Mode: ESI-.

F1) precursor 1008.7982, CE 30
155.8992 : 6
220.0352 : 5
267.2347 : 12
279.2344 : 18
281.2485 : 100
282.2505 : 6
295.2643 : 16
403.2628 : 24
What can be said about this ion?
Likely formula C59H112NO9P ([M-H]-, ion C59H111NO9P-). Confidence 0.80. The spectrum may be mixed. Elutes at 20.1 min.
Possible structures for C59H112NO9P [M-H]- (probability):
  CCCCCCCCC=CCCCCCCCC(=O)OCC(COP(=O)(O)OCCNC(=O)CCCCCCCCCCCCCCCCC)OC(=O)CCCCCCCC=CCCCCCCCC 18%
  CCCCCCCCC=CCCCCCCCCCCCCCCCC(=O)OC(COC(=O)CCCCCCCC=CCCCCCCCC)COP(=O)(O)OCCNC(=O)CCCCCCCCC 3%
  none of these 79%
Peaks:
  403.2628 = C21H40O5P-
  295.2643 = C19H35O2-
  281.2485 = C18H33O2-

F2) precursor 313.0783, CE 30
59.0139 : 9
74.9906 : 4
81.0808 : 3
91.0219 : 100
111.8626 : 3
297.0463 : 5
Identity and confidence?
Ranked ion formulas (unconfirmed): C11H21O6S2-, score 0.93. Top candidate: [M-H]- of C11H22O6S2. If C11H21O6S2-: assigned ions: 297.0463 C10H17O6S2-, 91.0219 C3H7OS-, 74.9906 C2H3OS-, 59.0139 C2H3O2-. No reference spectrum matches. The spectrum may be mixed. Elutes at 20.1 min.

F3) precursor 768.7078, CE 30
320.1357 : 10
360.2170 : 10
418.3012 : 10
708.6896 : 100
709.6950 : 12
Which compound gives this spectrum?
Ion formula C47H94NO6-; adduct and structure open. Elutes at 20.1 min.

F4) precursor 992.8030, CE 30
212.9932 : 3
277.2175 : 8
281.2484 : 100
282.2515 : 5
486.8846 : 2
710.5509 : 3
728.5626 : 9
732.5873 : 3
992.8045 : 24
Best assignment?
Likely formula C59H112NO8P ([M-H]-, ion C59H111NO8P-). Class: Glycerophospholipids. Confidence 0.91. Elutes at 20.1 min.
Possible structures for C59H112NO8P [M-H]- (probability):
  CCCCCCC=CCCCCCCCCCC(=O)NCCOP(=O)(O)OCC(COC=CCCCCCCCCCCCCCCCC)OC(=O)CCCCC=CCCCCCCCCCCC 15%
  none of these 85%
Peaks:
  992.8045 = C59H111NO8P- precursor
  281.2484 = C18H33O2-
  277.2175 = C18H29O2-

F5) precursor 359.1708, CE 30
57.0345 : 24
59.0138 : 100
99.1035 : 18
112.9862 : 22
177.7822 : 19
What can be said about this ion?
Best ion formula, uncertain: C17H27O8-. Confidence 0.88. Elutes at 20.1 min.
Peaks:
  59.0138 = C2H3O2-
  57.0345 = C3H5O-

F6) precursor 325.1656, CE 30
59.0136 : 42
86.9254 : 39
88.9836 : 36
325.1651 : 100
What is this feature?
Best ion formula, uncertain: C17H25O6-. This ion alone may not settle the call. The spectrum may be mixed. Elutes at 20.1 min.

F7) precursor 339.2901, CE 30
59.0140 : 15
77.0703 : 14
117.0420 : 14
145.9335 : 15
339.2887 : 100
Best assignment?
Best ion formula, uncertain: C21H39O3-. The spectrum may be mixed. Elutes at 20.1 min.

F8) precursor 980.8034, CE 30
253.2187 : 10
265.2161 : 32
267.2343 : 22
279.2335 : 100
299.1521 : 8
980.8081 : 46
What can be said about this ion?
Likely formula C58H112NO8P ([M-H]-, ion C58H111NO8P-). Class: Glycerophospholipids. This scan alone may not settle the call. Confidence 0.75. Elutes at 20.1 min.
Possible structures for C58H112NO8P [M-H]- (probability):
  CCCCCCCCC=CCCCCCCCC(=O)OC(COC=CCCCCCCCCCCCCC(C)C)COP(=O)(O)OCCNC(=O)CCCCCCCCCCCCCCCCC 12%
  none of these 88%
Peaks:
  980.8081 = C58H111NO8P- precursor
  279.2335 = C18H31O2-

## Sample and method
Species: Caenorhabditis elegans
Mass spectrometer: Thermo Orbitrap ID-X Tribrid
Method: negative mode lipidomics, C18
Time: day 1 adult
Material: whole worms (day 1 adults)
Medium: NGM plates with OP50, 51 mM NaCl
Genotype: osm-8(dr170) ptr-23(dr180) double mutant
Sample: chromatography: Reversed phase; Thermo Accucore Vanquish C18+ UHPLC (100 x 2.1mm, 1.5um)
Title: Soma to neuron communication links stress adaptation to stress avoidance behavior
